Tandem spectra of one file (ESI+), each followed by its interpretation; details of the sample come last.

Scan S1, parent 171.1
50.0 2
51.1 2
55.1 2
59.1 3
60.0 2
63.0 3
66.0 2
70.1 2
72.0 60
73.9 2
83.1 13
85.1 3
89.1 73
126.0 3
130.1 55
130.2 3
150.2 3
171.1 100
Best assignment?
[M+H]+ of C9H18N2O; best candidate, uncertain: 3-Cyclohexyl-1,1-dimethylurea, CN(C)C(=O)NC1CCCCC1. Confidence 0.55. Retention time: 21.9 min.
Candidates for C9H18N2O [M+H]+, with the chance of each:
3-Cyclohexyl-1,1-dimethylurea, CN(C)C(=O)NC1CCCCC1 0.55
none of these 0.45

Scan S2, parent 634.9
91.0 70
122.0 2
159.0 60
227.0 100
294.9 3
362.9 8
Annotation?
Reads as inorganic or metal-containing ion. Confidence 0.80. Retention time: 22.1 min.

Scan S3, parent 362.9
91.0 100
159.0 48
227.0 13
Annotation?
Reads as salt cluster ion (C2H9O10SNa6+). Confidence 0.97. Retention time: 22.2 min.

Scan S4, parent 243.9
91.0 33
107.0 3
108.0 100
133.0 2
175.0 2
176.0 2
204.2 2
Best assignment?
Reads as salt cluster ion (C2H2NO7Na4+). Confidence 0.96. Retention time: 21.9 min.

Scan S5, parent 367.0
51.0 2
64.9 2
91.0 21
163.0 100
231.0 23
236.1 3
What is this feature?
Reads as inorganic or metal-containing ion. Confidence 0.80. Retention time: 22.1 min.

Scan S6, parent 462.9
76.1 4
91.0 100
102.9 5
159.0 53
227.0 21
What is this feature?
Reads as salt cluster ion (C4H8O10Cl2Na6K+). Confidence 0.87. Retention time: 21.8 min.

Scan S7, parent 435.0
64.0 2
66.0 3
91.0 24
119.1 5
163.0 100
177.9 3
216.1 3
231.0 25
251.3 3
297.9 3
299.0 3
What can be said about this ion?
Reads as inorganic or metal-containing ion. Confidence 0.80. Retention time: 22.0 min.

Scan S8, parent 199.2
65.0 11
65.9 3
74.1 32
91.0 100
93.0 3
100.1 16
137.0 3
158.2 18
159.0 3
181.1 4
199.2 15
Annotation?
Best ion formula, uncertain: C11H23N2O+. Retention time: 22.1 min.

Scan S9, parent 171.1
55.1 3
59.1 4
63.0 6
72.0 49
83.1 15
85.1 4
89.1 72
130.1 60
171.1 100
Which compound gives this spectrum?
[M+H]+ of C9H18N2O; best candidate, uncertain: 3-Cyclohexyl-1,1-dimethylurea, CN(C)C(=O)NC1CCCCC1. Confidence 0.55. Retention time: 22.2 min.
Candidates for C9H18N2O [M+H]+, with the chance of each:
3-Cyclohexyl-1,1-dimethylurea, CN(C)C(=O)NC1CCCCC1 0.55
none of these 0.45

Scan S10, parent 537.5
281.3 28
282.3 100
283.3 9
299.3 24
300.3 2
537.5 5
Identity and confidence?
Tentatively N-[2-(hexadecanoylamino)ethyl]hexadecanamide, CCCCCCCCCCCCCCCC(=O)NCCNC(=O)CCCCCCCCCCCCCCC or a related isomer (C34H68N2O2, [M+H]+). Confidence 0.68. Retention time: 21.8 min.
Candidates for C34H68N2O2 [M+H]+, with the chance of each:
N-[2-(hexadecanoylamino)ethyl]hexadecanamide, CCCCCCCCCCCCCCCC(=O)NCCNC(=O)CCCCCCCCCCCCCCC 0.68
none of these 0.32

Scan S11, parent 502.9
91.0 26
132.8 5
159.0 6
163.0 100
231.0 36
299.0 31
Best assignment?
Reads as inorganic or metal-containing ion. Confidence 0.80. Retention time: 21.9 min.

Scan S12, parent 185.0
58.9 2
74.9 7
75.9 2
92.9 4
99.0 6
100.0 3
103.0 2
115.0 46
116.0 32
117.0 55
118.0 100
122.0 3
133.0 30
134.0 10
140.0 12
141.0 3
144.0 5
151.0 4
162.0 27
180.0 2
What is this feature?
Reads as inorganic or metal-containing ion. Confidence 0.80. Retention time: 22.0 min.

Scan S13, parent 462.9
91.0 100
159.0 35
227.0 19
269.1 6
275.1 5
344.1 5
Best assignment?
Reads as salt cluster ion (C4H8O10Cl2Na6K+). Confidence 0.87. Retention time: 22.1 min.

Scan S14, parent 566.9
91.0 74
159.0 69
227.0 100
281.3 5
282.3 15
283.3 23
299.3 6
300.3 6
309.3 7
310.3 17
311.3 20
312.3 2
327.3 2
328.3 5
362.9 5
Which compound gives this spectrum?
Reads as salt cluster ion (C8O8F12Na5+). Confidence 0.82. Retention time: 22.1 min.

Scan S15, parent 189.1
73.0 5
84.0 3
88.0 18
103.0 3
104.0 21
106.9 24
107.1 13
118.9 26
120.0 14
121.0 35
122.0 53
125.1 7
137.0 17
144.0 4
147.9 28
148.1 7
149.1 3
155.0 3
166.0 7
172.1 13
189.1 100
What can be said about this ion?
Best ion formula, uncertain: C10H13N4+. Another ion of the same compound would help confirm this. Retention time: 21.9 min.

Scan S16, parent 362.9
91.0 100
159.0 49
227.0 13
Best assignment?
Reads as salt cluster ion (C2H9O10SNa6+). Confidence 0.97. Retention time: 22.0 min.

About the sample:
MS platform: Q-Exactive plus
Run type: blank
Data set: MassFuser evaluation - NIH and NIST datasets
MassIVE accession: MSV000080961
